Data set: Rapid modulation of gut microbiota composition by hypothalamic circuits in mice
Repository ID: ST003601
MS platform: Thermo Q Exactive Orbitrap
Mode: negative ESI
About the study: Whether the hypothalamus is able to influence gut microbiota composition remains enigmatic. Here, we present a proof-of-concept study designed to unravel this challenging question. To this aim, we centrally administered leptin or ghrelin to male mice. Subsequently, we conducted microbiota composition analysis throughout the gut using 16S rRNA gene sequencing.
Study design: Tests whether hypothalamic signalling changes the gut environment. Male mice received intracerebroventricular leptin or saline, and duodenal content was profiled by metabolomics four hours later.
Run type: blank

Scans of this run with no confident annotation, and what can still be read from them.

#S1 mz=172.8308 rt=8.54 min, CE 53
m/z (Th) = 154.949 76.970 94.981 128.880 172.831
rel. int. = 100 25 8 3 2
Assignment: Likely inorganic or metal-containing ion. The spectrum may be mixed.

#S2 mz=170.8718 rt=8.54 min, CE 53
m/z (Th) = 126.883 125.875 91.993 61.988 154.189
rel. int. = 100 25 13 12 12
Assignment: Likely inorganic or metal-containing ion. A better scan would help confirm this. The spectrum may be mixed.

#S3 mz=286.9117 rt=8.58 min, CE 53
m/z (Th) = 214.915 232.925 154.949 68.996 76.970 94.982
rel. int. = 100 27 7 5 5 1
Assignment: Likely inorganic or metal-containing ion.

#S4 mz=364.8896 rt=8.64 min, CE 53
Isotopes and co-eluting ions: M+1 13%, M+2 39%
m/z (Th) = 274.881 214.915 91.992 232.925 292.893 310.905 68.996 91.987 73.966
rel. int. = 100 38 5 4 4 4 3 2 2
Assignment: Likely inorganic or metal-containing ion.

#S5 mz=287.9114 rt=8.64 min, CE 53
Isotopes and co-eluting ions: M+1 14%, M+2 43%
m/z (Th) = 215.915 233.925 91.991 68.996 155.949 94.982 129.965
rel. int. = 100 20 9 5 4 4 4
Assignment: Likely inorganic or metal-containing ion.

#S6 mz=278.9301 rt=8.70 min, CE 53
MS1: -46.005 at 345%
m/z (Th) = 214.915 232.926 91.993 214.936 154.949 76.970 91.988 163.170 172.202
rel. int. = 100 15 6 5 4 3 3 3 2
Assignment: Likely inorganic or metal-containing ion.

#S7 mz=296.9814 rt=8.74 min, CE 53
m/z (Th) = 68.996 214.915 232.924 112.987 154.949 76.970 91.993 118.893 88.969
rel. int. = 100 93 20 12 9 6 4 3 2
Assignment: Tentative composition C5H4F6NaO6-. This ion alone may not settle the call. Much of the strong signal is not assigned to this ion.

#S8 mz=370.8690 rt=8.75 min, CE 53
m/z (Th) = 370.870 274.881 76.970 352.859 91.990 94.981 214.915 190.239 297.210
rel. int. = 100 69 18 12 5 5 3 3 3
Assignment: Likely inorganic or metal-containing ion.

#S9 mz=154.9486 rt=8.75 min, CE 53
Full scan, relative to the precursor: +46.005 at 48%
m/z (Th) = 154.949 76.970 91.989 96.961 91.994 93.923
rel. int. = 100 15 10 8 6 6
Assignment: Likely inorganic or metal-containing ion.

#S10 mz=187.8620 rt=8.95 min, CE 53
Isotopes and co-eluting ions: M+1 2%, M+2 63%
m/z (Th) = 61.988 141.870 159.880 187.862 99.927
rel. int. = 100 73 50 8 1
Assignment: Likely inorganic or metal-containing ion.

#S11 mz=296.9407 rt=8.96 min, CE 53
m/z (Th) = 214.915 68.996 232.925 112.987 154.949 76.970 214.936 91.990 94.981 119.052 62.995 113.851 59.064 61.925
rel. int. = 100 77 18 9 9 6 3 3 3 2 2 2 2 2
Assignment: Likely inorganic or metal-containing ion. The spectrum may be mixed.

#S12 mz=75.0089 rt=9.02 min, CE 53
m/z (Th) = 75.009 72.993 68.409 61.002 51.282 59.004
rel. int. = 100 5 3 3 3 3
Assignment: Composition C2H3O3-; not identified further. May be an in-source fragment.

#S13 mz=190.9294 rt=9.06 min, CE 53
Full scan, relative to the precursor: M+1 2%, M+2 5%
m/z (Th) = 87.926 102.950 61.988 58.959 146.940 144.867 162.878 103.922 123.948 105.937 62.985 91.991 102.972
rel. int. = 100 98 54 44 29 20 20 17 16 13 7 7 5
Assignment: Likely inorganic or metal-containing ion.

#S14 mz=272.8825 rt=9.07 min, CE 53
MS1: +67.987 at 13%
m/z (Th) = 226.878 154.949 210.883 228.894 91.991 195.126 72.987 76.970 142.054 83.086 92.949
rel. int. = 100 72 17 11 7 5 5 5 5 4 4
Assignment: Likely inorganic or metal-containing ion.

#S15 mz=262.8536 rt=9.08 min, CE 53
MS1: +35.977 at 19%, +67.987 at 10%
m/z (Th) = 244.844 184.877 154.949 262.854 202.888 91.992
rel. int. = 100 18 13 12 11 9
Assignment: Likely inorganic or metal-containing ion.

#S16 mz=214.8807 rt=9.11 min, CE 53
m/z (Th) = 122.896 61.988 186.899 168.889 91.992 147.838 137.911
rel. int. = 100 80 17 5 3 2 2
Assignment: Likely inorganic or metal-containing ion.

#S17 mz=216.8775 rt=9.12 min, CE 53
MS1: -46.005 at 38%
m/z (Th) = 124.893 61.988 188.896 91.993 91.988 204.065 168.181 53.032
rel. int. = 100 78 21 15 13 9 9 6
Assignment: Likely inorganic or metal-containing ion.

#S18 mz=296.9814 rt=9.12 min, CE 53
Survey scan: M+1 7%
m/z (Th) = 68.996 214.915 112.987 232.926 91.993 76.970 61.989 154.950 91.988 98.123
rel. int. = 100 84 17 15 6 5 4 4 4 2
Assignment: Likely inorganic or metal-containing ion. A better scan would help confirm this.

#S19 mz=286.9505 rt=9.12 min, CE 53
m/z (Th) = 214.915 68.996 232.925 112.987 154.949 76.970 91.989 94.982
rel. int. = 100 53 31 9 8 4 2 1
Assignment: Likely inorganic or metal-containing ion. The spectrum may be mixed.
